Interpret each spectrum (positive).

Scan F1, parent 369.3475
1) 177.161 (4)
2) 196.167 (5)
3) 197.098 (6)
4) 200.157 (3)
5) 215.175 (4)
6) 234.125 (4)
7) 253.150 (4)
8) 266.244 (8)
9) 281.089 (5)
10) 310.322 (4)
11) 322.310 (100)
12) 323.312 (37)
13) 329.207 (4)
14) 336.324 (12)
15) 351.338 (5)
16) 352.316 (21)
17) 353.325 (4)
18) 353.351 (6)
C22H45N2O2+; most likely C22H44N2O2 as [M+H]+. No structure assigned. (p = 0.70). Eluted at 392 s.
Assigned peaks: m/z 351.338 C22H43N2O+ (loss of H2O); m/z 322.310 C21H40NO+ (loss of CH5NO); m/z 215.175 C11H23N2O2+

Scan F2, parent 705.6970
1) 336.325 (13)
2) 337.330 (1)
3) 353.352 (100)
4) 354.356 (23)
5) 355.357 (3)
Tentatively the lipid FA 18:1 amide of putrescine (C22H44N2O, [2M+H]+). Another ion of the same compound would help confirm this. (p = 0.63). Eluted at 394 s.
Assigned peaks: m/z 353.352 C22H45N2O+; m/z 336.325 C22H42NO+

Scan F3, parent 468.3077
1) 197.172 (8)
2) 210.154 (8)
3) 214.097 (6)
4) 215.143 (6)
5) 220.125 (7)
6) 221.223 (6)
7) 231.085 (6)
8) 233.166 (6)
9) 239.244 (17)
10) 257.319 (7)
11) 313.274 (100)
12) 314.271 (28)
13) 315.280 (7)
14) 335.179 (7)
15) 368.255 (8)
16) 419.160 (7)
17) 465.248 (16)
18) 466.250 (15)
Ion formula probably C22H47NO7P+. Class: Glycerophospholipids. This scan alone may not settle the call. (p = 0.87). Eluted at 394 s.
Assigned peaks: m/z 368.255 C17H39NO5P+; m/z 313.274 C19H37O3+; m/z 215.143 C15H19O+

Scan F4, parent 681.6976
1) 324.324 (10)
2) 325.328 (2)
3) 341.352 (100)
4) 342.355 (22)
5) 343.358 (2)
C42H89N4O2+; most likely C21H44N2O as [2M+H]+. No structure assigned. Another ion of the same compound would help confirm this. (p = 0.89). Eluted at 399 s.
Assigned peaks: m/z 341.352 C21H45N2O+

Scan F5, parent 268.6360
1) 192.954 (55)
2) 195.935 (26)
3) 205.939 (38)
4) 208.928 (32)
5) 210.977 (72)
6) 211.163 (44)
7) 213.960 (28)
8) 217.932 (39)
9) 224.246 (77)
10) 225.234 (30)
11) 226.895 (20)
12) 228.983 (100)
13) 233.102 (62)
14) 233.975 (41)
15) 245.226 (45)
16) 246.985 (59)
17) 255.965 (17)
Likely inorganic or metal-containing ion. (p = 0.65). Eluted at 400 s.

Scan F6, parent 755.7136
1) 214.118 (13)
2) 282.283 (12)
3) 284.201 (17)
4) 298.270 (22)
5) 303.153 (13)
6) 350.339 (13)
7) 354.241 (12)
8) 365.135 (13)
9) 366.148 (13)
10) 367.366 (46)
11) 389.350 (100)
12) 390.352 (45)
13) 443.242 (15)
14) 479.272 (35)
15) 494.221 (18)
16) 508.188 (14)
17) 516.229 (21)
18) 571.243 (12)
Ion formula probably C46H92N4NaO2+. Another ion of the same compound would help confirm this. Eluted at 408 s.

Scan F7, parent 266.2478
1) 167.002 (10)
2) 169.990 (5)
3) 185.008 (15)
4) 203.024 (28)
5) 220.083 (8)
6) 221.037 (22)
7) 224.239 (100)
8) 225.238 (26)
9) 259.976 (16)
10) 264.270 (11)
Ion formula probably C17H32NO+. Much of the strong signal is not assigned to this ion. Eluted at 411 s.

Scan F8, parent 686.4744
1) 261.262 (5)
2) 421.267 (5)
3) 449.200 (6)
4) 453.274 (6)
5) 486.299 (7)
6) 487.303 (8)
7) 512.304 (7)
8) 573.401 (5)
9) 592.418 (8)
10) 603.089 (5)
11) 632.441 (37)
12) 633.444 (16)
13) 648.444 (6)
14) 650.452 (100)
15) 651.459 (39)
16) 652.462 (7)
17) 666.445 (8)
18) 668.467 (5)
Mass differences fit 2 H2O to 650.452, 3 H2O to 632.441. Tentative formulas, best first: C39H64N3O7+, score 0.16. Eluted at 415 s.

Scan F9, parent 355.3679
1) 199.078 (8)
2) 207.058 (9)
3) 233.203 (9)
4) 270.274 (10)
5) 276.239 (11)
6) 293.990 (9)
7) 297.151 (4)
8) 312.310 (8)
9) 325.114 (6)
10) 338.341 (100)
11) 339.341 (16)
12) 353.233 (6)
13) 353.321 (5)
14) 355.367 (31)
C22H47N2O+; most likely C22H46N2O as [M+H]+. No structure assigned. (p = 0.79). Eluted at 419 s.
Assigned peaks: m/z 355.367 C22H47N2O+ precursor; m/z 338.341 C22H44NO+ (loss of NH3)

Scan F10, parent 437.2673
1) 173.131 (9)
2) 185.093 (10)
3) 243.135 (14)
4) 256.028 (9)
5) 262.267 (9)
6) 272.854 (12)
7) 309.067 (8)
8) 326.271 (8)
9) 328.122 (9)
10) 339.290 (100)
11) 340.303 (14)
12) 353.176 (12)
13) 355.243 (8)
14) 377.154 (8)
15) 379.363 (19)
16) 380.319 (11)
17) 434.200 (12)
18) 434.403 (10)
Ion formula probably C21H42O7P+. This scan alone may not settle the call. (p = 0.74). Eluted at 424 s.
Assigned peaks: m/z 339.290 C21H39O3+ (loss of H3PO4); m/z 243.135 C9H24O5P+; m/z 185.093 C6H18O4P+

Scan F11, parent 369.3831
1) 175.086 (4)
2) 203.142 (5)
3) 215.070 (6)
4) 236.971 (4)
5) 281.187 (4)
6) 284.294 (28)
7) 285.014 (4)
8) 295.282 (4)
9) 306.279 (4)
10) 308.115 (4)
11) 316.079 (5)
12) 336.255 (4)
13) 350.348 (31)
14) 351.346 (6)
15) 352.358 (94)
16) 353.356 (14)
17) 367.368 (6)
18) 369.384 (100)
C23H49N2O+; most likely C23H48N2O as [M+H]+. No structure assigned. (p = 0.89). Eluted at 438 s.
Assigned peaks: m/z 369.384 C23H49N2O+ precursor; m/z 352.358 C23H46NO+ (loss of NH3); m/z 284.294 C18H38NO+ (loss of C5H11N)

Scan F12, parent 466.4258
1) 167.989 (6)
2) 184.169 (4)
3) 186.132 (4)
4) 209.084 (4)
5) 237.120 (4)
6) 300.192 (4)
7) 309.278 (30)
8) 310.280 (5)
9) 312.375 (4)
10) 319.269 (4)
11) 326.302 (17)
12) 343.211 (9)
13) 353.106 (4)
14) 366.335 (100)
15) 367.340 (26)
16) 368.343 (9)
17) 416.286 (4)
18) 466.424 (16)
C29H56NO3+; most likely C29H55NO3 as [M+H]+. No structure assigned. This scan alone may not settle the call. (p = 0.76). Eluted at 452 s.
Assigned peaks: m/z 466.424 C29H56NO3+ precursor; m/z 366.335 C23H44NO2+; m/z 309.278 C20H37O2+; m/z 184.169 C11H22NO+
Possible structures for C29H55NO3 [M+H]+ (probability): CCCCCCCCC=CCCCCCCCC(=O)OCCN1C(C)(C)CC(O)CC1(C)C (in silico), p=0.16; other, p=0.84

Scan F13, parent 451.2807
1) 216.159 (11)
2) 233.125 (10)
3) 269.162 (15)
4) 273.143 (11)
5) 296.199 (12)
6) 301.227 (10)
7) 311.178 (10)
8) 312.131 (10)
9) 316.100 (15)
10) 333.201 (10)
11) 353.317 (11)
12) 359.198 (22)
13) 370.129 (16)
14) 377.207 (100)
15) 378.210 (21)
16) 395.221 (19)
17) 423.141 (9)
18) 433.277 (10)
Ion formula probably C27H40NaO4+. Another ion of the same compound would help confirm this. Eluted at 461 s.

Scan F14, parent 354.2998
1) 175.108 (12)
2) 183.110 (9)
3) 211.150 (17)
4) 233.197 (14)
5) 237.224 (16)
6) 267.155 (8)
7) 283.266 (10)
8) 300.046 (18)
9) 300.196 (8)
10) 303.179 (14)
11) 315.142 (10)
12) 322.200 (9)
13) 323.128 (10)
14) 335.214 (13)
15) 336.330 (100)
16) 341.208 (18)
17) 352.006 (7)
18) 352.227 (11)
Ion formula probably C21H40NO3+. Much of the strong signal is not assigned to this ion. Eluted at 462 s.

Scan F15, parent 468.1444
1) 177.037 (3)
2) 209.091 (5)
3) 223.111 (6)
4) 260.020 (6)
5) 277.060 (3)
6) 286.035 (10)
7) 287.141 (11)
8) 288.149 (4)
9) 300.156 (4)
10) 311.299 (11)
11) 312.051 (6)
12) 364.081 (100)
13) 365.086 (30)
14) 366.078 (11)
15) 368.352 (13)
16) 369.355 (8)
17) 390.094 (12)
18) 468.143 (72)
Tentative formulas, best first: C23H27NNaO6S+, score 0.09. Eluted at 485 s.

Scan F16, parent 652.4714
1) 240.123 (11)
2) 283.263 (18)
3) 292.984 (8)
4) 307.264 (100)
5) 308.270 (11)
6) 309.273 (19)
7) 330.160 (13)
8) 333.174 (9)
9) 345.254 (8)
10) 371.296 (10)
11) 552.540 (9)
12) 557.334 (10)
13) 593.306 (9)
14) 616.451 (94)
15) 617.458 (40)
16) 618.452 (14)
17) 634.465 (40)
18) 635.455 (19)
Ion formula probably C39H62N3O5+. This scan alone may not settle the call. Eluted at 486 s.

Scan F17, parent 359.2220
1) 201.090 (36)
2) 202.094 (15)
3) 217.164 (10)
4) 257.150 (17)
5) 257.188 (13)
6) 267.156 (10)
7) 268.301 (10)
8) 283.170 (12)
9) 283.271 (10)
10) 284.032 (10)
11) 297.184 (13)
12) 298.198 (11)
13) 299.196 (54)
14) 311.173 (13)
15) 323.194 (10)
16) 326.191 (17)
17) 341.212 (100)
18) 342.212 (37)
The ion is C22H31O4+. Eluted at 490 s.

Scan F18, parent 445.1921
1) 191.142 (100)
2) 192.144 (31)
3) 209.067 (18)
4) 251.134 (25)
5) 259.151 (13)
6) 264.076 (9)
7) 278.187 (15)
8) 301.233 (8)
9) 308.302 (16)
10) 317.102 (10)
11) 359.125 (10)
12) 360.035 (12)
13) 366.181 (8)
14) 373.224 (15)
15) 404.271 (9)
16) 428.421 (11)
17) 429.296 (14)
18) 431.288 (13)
Ion formula probably C30H30KO+. Another ion of the same compound would help confirm this. Much of the strong signal is not assigned to this ion. Eluted at 490 s.

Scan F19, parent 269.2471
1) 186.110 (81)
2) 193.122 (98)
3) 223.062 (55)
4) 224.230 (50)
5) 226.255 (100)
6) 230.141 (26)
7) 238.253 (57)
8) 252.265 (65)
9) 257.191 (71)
The ion is C17H33O2+. This scan alone may not settle the call. Much of the strong signal is not assigned to this ion. Eluted at 492 s.

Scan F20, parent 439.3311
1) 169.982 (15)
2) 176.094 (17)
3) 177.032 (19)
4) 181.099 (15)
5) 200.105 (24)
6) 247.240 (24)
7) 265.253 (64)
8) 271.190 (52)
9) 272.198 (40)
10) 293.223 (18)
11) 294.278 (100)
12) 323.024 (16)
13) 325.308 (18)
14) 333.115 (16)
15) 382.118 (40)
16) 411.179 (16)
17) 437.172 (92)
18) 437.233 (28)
Ion formula probably C28H43N2O2+. Eluted at 515 s.

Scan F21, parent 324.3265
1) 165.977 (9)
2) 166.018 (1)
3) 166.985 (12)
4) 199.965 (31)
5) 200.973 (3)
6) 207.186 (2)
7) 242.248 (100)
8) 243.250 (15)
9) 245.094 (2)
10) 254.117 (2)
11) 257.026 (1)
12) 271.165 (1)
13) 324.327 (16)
C21H42NO+; most likely C21H41NO as [M+H]+. No structure assigned. (p = 0.81). Eluted at 527 s.
Assigned peaks: m/z 324.327 C21H42NO+ precursor; m/z 242.248 C15H32NO+ (loss of C6H10)
Possible structures for C21H41NO [M+H]+ (probability): CCCCCCCCCCCCCCC(=O)NC1CCCCC1 (in silico), p=0.15; other, p=0.85

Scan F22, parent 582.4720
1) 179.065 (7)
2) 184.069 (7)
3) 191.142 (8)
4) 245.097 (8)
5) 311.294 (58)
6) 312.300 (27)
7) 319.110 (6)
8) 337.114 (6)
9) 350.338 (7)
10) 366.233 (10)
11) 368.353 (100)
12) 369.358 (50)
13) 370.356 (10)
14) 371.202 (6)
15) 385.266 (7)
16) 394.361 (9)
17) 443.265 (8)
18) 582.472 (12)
Ion formula probably C34H64NO6+. (p = 0.62). Eluted at 527 s.
Assigned peaks: m/z 582.472 C34H64NO6+ precursor; m/z 368.353 C23H46NO2+; m/z 311.294 C20H39O2+; m/z 191.142 C13H19O+

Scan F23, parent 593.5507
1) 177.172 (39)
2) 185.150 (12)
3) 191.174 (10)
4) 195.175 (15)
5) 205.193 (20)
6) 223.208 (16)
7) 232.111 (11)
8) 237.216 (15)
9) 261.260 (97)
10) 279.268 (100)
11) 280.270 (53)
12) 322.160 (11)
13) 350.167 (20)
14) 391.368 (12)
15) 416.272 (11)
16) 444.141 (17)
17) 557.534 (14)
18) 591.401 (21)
Ion formula probably C38H73O4+. Eluted at 536 s.

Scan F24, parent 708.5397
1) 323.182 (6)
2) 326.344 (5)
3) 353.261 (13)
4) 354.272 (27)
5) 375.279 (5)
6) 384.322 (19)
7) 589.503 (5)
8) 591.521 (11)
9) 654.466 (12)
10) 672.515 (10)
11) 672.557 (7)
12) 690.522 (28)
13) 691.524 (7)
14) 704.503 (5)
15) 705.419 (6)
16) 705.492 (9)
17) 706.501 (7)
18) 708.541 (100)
Ion formula probably C41H74NO8+. Another ion of the same compound would help confirm this. Eluted at 539 s.

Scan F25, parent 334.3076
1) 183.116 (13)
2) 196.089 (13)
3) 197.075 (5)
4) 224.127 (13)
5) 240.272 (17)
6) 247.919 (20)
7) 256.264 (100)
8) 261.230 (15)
Ion formula probably C20H41NNaO+. Another ion of the same compound would help confirm this. (p = 0.76). Eluted at 560 s.
Assigned peaks: m/z 256.264 C16H34NO+ (loss of C4H7Na)

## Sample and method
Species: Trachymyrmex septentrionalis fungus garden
Instrument: maXis
Extract: dichloromethane/methanol
Material: fungus garden
Method: C18 reversed phase, ESI, maXis Q-TOF
Title: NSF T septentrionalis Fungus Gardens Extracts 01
